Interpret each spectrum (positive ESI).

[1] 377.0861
123.044 66 C7H7O2+
137.060 100 C8H9O2+
138.063 29
147.044 11 C9H7O2+
149.060 11 C9H9O2+
163.039 42 C9H7O3+
167.069 9 C9H11O3+
175.075 26 C11H11O2+
191.034 68 C10H7O4+
193.051 11
195.066 24 C10H11O4+
207.065 27 C11H11O4+
209.044 38 C10H9O5+
225.039 88 C10H9O6+
Annotation?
Ion formula probably C18H17O9+. Retention 480 s.
Structure candidates for C18H16O9 [M+H]+, most likely first: 12% Decarboxythamnolic acid, COc1cc(C)c(C(=O)Oc2c(C)cc(O)c(C=O)c2O)c(O)c1C(=O)O; 7% Cc1cc(O)c(C=O)c(O)c1OC(=O)Cc1cc(O)c(C)c(O)c1C(=O)O; 81% other

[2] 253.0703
93.070 12 C7H9+
95.085 6
107.085 6 C8H11+
109.101 10
135.117 26
137.096 11 C9H13O+
175.148 9
187.074 7
192.041 6
193.158 8
210.185 18
235.060 100 C12H11O5+ (H2O lost)
236.063 11
253.070 62 precursor
Which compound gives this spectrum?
Ion formula probably C12H13O6+. Another ion of the same compound would help confirm this. Retention 479 s.

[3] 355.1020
105.033 71 C7H5O+
118.077 21
123.044 31 C7H7O2+
131.049 45 C9H7O+
137.060 27 C8H9O2+
147.044 10 C9H7O2+
153.054 27 C8H9O3+
161.095 77 C11H13O+
163.075 18 C10H11O2+
167.070 100 C9H11O3+
176.119 30
177.091 32 C11H13O2+
179.070 26 C10H11O3+
249.184 82
Annotation?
Ion formula probably C16H19O9+. Retention 485 s.

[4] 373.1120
85.028 4
105.033 100 C7H5O+
106.037 5
123.044 9 C7H7O2+
141.018 7 C6H5O4+
147.044 12 C9H7O2+
175.039 27 C10H7O3+
177.054 5 C10H9O3+
179.070 42 C10H11O3+
203.033 67 C11H7O4+
204.037 6
205.050 7 C11H9O4+
340.057 4
355.082 8
Annotation?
Likely O=C(OCC(O)COC1OC(C(=O)O)C(O)C(O)C1O)c1ccccc1 or a close isomer (C16H20O10, [M+H]+). Retention 485 s.
Structure candidates for C16H20O10 [M+H]+, most likely first: 43% O=C(OCC(O)COC1OC(C(=O)O)C(O)C(O)C1O)c1ccccc1; 57% other

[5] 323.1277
123.044 22 C7H7O2+
137.059 100 C8H9O2+
147.044 13 C9H7O2+
218.081 27
219.085 5
231.082 8 C17H11O+ (C3H8O3 lost)
236.983 6
244.099 11
257.080 29 C15H13O4+ (C5H6 lost)
260.128 13
263.107 19 C18H15O2+ (C2H4O2 lost)
273.039 16
291.102 25 C19H15O3+ (CH4O lost)
305.065 16
Which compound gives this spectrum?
Likely formula C20H18O4 ([M+H]+, ion C20H19O4+). Retention 482 s.

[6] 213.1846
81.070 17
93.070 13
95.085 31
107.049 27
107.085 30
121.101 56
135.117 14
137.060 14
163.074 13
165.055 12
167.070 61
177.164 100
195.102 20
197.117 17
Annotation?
Likely formula C13H24O2 ([M+H]+, ion C13H25O2+). Retention 486 s.

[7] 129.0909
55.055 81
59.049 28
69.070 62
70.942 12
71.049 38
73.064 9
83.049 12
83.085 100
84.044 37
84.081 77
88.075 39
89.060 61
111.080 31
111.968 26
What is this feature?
Precursor loses H2O to 111.080, CH2O2 to 83.085, C2H6O to 83.049, C2H4O2 to 69.070. Low-mass fragments fit 89.060 C4H9O2+, 88.075 C4H10NO+, 84.081 C5H10N+, 84.044 C4H6NO+, 83.085 C6H11+, 69.070 C5H9+, 59.049 C3H7O+, 55.055 C4H7+. Often a marker: 89.060 (polyethylene glycol unit), 84.081 (lysine or pipecolate immonium), 84.044 (glutamate or glutamine fragment); isomers are possible. Retention 487 s.

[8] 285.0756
63.000 2
133.065 2 C9H9O+
145.028 3 C9H5O2+
160.976 2
161.059 3 C10H9O2+
161.095 2
168.078 3
177.054 44 C10H9O3+
195.065 3
226.062 3
253.087 2
257.080 11 C15H13O4+ (CO lost)
270.053 7
285.075 100 precursor
Best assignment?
Likely formula C16H12O5 ([M+H]+, ion C16H13O5+). Retention 488 s.

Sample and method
The study covers: Bacteria, Fungi
Mass spectrometer: Q Exactive Plus
This injection: material: wood shavings extract; method: reverse phase LC-MS/MS, Q Exactive Plus; extract: 50% methanol soak
Dataset: Chemical composition of material extractives influences microbial growth and dynamics on wetted wood materials
MassIVE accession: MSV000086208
